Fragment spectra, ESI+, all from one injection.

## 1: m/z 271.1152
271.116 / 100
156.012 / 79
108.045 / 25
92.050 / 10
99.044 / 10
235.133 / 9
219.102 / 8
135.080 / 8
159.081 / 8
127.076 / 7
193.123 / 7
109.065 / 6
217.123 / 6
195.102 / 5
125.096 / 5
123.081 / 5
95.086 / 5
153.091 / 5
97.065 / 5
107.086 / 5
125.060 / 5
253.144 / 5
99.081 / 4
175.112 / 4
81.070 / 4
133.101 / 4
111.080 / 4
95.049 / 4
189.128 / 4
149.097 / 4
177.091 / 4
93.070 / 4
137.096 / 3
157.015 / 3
Ion formula probably C11H20NaO6+. The call may need more than this one scan. Much of the strong signal is not assigned to this ion. Retention 135 s.

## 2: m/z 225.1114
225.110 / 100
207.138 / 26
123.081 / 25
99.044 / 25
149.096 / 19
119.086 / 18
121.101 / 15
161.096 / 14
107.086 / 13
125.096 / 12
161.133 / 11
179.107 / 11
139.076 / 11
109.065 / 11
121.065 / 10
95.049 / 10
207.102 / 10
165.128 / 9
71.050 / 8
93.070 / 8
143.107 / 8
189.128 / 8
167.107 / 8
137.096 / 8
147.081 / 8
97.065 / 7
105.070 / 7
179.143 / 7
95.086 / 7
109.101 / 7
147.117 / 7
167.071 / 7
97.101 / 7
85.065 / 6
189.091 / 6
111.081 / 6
Losses from the precursor: H2O to 207.102, CH2O2 to 179.107, CH2O2 + H2O to 161.096, C5H8O4 to 93.070. Small ions: 147.117 C11H15+, 119.086 C9H11+, 109.101 C8H13+, 107.086 C8H11+, 105.070 C8H9+, 97.101 C7H13+, 95.086 C7H11+, 93.070 C7H9+. Retention 129 s.

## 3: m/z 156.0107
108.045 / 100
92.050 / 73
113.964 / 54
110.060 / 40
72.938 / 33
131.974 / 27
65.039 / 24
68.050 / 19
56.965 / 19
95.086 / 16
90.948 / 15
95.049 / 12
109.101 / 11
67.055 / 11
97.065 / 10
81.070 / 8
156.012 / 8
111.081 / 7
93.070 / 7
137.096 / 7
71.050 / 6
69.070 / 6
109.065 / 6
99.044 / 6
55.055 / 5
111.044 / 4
Ion C6H6NO2S+, likely [M+H]+ of C6H5NO2S; structure open. Estimated probability 0.82. Retention 129 s.
Assigned peaks: 65.039 C5H5+ (CHNO2S lost); 68.050 C4H6N+ (C2O2S lost); 92.050 C6H6N+ (O2S lost); 108.045 C6H6NO+ (OS lost); 113.964 C3NO2S+ (C3H6 lost); 156.012 C6H6NO2S+ precursor

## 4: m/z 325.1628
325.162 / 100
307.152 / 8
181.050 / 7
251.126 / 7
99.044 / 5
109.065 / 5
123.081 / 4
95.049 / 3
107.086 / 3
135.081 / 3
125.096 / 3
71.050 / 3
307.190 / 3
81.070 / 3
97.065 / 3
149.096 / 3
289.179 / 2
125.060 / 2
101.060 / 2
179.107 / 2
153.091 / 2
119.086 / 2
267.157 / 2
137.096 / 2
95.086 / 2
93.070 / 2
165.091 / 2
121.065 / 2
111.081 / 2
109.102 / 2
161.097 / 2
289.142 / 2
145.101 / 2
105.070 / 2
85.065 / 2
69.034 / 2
Ion C15H26NaO6+, likely [M+Na]+ of C15H26O6; structure open. Estimated probability 0.76. Retention 136 s.
Assigned peaks: 69.034 C4H5O+; 71.050 C4H7O+; 81.070 C6H9+; 85.065 C5H9O+; 93.070 C7H9+; 95.049 C6H7O+; 95.086 C7H11+; 97.065 C6H9O+; 99.044 C5H7O2+; 101.060 C5H9O2+; 105.070 C8H9+; 107.086 C8H11+; 109.065 C7H9O+; 109.102 C8H13+; 111.081 C7H11O+; 119.086 C9H11+; 121.065 C8H9O+; 125.060 C7H9O2+; 135.081 C9H11O+; 137.096 C9H13O+; 145.101 C11H13+; 149.096 C10H13O+; 153.091 C9H13O2+; 161.097 C11H13O+; 165.091 C10H13O2+; 179.107 C11H15O2+; 251.126 C12H20NaO4+ (C3H6O2 lost); 267.157 C13H24NaO4+ (C2H2O2 lost); 307.152 C15H24NaO5+ (H2O lost); 325.162 C15H26NaO6+ precursor

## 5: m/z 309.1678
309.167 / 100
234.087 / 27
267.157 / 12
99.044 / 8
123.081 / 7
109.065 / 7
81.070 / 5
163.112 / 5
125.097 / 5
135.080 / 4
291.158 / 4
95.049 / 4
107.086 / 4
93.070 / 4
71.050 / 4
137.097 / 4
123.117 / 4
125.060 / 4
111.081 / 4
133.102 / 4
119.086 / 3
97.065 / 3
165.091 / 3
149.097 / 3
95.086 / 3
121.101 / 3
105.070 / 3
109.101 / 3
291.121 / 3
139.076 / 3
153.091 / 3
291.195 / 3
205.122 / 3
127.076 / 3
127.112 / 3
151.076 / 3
Ion formula probably C15H26NaO5+. Estimated probability 0.64. Retention 134 s.
Assigned peaks: 71.050 C4H7O+; 81.070 C6H9+; 93.070 C7H9+; 95.049 C6H7O+; 95.086 C7H11+; 97.065 C6H9O+; 99.044 C5H7O2+; 105.070 C8H9+; 107.086 C8H11+; 109.065 C7H9O+; 109.101 C8H13+; 111.081 C7H11O+; 119.086 C9H11+; 123.117 C9H15+; 125.060 C7H9O2+; 127.076 C7H11O2+; 127.112 C8H15O+; 135.080 C9H11O+; 137.097 C9H13O+; 139.076 C8H11O2+; 149.097 C10H13O+; 151.076 C9H11O2+; 153.091 C9H13O2+; 163.112 C11H15O+; 165.091 C10H13O2+; 205.122 C13H17O2+; 267.157 C13H24NaO4+ (C2H2O lost); 291.158 C15H24NaO4+ (H2O lost); 309.167 C15H26NaO5+ precursor

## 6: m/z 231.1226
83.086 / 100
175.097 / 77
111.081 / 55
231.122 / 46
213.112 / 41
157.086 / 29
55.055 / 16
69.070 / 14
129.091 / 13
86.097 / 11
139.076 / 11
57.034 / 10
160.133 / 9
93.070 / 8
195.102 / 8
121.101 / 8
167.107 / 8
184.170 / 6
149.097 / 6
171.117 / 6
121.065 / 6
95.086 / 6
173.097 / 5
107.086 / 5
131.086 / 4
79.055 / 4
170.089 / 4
Losses from the precursor: H2O to 213.112, C6H10O5 to 69.070. Small ions: 171.117 C13H15+, 95.086 C7H11+, 93.070 C7H9+, 86.097 C5H12N+, 83.086 C6H11+, 69.070 C5H9+, 57.034 C3H5O+, 55.055 C4H7+. Retention 136 s.

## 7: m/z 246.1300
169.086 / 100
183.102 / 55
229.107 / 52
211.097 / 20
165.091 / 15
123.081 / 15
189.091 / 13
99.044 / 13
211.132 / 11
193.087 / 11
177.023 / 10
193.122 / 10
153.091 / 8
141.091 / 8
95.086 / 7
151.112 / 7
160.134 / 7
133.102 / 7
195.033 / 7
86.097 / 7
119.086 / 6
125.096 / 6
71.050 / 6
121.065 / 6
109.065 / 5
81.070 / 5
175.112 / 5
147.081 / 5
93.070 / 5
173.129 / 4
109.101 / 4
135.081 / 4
Small ions: 119.086 C9H11+, 95.086 C7H11+, 86.097 C5H12N+, 81.070 C6H9+. Retention 132 s.

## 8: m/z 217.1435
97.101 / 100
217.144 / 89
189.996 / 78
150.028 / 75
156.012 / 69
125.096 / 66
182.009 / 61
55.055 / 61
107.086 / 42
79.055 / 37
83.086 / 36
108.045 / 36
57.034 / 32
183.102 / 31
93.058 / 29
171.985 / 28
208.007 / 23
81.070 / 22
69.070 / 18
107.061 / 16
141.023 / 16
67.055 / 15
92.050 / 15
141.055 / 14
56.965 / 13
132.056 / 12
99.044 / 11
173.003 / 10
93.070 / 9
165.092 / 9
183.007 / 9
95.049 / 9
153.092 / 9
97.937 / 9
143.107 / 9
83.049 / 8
Tentatively the lipid MG 8:1 (C11H20O4, [M+H]+). Retention 129 s.

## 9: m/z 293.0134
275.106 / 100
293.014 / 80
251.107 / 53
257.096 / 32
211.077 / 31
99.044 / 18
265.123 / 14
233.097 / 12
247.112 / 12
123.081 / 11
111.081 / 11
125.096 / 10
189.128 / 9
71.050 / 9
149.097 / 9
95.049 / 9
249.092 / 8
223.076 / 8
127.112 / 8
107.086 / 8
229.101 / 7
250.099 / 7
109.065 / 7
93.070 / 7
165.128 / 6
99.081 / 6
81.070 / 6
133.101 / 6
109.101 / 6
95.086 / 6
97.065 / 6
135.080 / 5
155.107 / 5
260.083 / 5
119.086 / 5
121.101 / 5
Composition C9H10N4NaO2S2+; not identified further. This ion alone may not settle the call. Much of the strong signal is not assigned to this ion. Retention 128 s.

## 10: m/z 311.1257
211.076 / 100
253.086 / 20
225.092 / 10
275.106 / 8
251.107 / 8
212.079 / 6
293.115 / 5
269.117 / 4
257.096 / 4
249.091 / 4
Ion formula probably C19H19O4+. This scan alone may not settle the call. Estimated probability 0.86. Retention 128 s.
Assigned peaks: 211.076 C14H11O2+; 225.092 C15H13O2+ (C4H6O2 lost); 249.091 C17H13O2+ (C2H6O2 lost); 251.107 C17H15O2+ (C2H4O2 lost); 253.086 C16H13O3+ (C3H6O lost); 257.096 C19H13O+ (3 H2O lost); 269.117 C17H17O3+ (C2H2O lost); 275.106 C19H15O2+ (2 H2O lost)

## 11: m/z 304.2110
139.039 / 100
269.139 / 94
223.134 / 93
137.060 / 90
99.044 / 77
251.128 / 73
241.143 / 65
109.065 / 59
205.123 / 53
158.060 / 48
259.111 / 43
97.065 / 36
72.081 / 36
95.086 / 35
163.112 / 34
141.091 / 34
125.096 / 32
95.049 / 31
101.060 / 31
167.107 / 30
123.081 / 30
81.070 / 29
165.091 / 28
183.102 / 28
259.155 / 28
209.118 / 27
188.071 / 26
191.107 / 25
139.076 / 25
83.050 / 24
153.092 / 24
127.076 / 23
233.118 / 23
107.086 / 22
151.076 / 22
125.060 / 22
Ion formula probably C15H30NO5+. This ion alone may not settle the call. Estimated probability 0.85. Retention 128 s.
Assigned peaks: 72.081 C4H10N+; 81.070 C6H9+; 83.050 C5H7O+; 95.049 C6H7O+; 95.086 C7H11+; 97.065 C6H9O+; 99.044 C5H7O2+; 101.060 C5H9O2+; 107.086 C8H11+; 109.065 C7H9O+; 125.060 C7H9O2+; 127.076 C7H11O2+; 137.060 C8H9O2+; 139.039 C7H7O3+; 139.076 C8H11O2+; 141.091 C8H13O2+; 151.076 C9H11O2+; 153.092 C9H13O2+; 163.112 C11H15O+; 165.091 C10H13O2+; 167.107 C10H15O2+; 191.107 C12H15O2+; 205.123 C13H17O2+ (C2H13NO3 lost); 209.118 C12H17O3+ (C3H13NO2 lost); 223.134 C13H19O3+ (C2H11NO2 lost); 241.143 C13H21O4+ (C2H9NO lost); 259.155 C13H23O5+ (C2H7N lost)

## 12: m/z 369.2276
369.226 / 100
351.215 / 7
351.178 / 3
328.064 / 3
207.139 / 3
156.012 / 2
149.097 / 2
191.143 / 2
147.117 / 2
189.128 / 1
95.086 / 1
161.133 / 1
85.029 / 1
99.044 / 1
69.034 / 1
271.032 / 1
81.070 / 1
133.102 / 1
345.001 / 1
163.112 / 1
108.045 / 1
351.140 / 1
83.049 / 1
Ion formula probably C20H33O6+. The call may need more than this one scan. Estimated probability 0.56. Retention 128 s.
Assigned peaks: 69.034 C4H5O+; 81.070 C6H9+; 83.049 C5H7O+; 85.029 C4H5O2+; 95.086 C7H11+; 99.044 C5H7O2+; 147.117 C11H15+; 149.097 C10H13O+; 161.133 C12H17+; 163.112 C11H15O+; 189.128 C13H17O+; 191.143 C13H19O+; 207.139 C13H19O2+; 351.215 C20H31O5+ (H2O lost); 369.226 C20H33O6+ precursor

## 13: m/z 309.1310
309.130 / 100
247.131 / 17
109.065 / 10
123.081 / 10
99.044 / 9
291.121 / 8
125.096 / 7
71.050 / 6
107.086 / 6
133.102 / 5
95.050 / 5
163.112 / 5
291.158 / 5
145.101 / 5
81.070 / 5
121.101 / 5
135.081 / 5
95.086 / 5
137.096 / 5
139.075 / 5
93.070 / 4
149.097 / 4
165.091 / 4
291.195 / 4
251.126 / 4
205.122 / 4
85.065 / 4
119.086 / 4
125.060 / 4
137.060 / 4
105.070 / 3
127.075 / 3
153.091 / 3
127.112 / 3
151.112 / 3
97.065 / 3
Ion C14H22NaO6+, likely [M+Na]+ of C14H22O6; structure open. Estimated probability 0.89. Retention 131 s.
Assigned peaks: 71.050 C4H7O+; 81.070 C6H9+; 85.065 C5H9O+; 93.070 C7H9+; 95.050 C6H7O+; 95.086 C7H11+; 97.065 C6H9O+; 99.044 C5H7O2+; 105.070 C8H9+; 107.086 C8H11+; 109.065 C7H9O+; 119.086 C9H11+; 125.060 C7H9O2+; 127.075 C7H11O2+; 127.112 C8H15O+; 135.081 C9H11O+; 137.060 C8H9O2+; 137.096 C9H13O+; 139.075 C8H11O2+; 145.101 C11H13+; 149.097 C10H13O+; 151.112 C10H15O+; 153.091 C9H13O2+; 163.112 C11H15O+; 165.091 C10H13O2+; 205.122 C13H17O2+; 247.131 C13H20NaO3+ (CH2O3 lost); 251.126 C12H20NaO4+ (C2H2O2 lost); 291.121 C14H20NaO5+ (H2O lost); 309.130 C14H22NaO6+ precursor

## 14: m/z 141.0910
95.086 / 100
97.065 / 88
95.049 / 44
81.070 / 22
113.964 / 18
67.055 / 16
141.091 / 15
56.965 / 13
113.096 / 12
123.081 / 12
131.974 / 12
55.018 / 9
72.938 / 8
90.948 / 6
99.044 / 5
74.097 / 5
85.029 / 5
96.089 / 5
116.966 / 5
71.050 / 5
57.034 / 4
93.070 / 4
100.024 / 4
Ion C8H13O2+, likely [M+H]+ of C8H12O2; structure open. Estimated probability 0.75. Retention 132 s.
Assigned peaks: 55.018 C3H3O+ (C5H10O lost); 57.034 C3H5O+ (C5H8O lost); 67.055 C5H7+ (C3H6O2 lost); 71.050 C4H7O+ (C4H6O lost); 81.070 C6H9+ (C2H4O2 lost); 85.029 C4H5O2+ (C4H8 lost); 93.070 C7H9+ (CH4O2 lost); 95.049 C6H7O+ (C2H6O lost); 95.086 C7H11+ (CH2O2 lost); 97.065 C6H9O+ (C2H4O lost); 99.044 C5H7O2+ (C3H6 lost); 113.096 C7H13O+ (CO lost); 141.091 C8H13O2+ precursor

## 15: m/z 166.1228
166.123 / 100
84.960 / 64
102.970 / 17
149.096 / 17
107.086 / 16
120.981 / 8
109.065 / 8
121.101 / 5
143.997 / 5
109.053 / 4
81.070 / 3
Composition C10H16NO+; not identified further. Retention 136 s.

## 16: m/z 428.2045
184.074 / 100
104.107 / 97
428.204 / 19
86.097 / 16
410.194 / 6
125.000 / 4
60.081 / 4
Probably LPC 9:1;O2, C17H34NO9P, as [M+H]+. Estimated probability 0.78. Retention 133 s.
Assigned peaks: 60.081 C3H10N+; 86.097 C5H12N+; 104.107 C5H14NO+; 125.000 C2H6O4P+; 184.074 C5H15NO4P+; 410.194 C17H33NO8P+ (H2O lost); 428.204 C17H35NO9P+ precursor

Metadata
Sample origin: Homo sapiens
Instrument: Q Exactive
Study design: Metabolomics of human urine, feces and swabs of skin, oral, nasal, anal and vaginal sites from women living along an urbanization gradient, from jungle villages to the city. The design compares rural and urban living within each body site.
Material: vagina
Method: C18 positive ESI, Q Exactive
Clinical group: healthy
Extract: ethanol-water (9:1)
Project: Amerindians UrbanizationGradient
Tags: feces, urine, skin, urban
